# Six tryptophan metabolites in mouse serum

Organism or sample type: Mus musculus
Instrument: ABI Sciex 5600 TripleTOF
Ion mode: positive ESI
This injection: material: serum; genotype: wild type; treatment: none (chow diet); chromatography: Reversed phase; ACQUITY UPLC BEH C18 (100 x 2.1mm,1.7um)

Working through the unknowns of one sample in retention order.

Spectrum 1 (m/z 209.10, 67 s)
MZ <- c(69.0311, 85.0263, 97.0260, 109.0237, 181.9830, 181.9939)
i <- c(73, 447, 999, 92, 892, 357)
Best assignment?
Reads as inorganic or metal-containing ion. A better scan would help confirm this. Estimated probability 0.78.

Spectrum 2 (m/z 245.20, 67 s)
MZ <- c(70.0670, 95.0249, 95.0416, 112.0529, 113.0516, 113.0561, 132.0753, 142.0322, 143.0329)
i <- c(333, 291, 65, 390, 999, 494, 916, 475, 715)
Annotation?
Reads as inorganic or metal-containing ion. A better scan would help confirm this. Estimated probability 0.78.

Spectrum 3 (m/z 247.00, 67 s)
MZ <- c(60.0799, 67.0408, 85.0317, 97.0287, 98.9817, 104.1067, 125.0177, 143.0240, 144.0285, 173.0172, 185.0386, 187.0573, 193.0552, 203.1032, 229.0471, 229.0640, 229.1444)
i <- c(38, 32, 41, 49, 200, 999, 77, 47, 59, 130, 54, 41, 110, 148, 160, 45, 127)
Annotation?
Reads as inorganic or metal-containing ion. A better scan would help confirm this. Estimated probability 0.78.
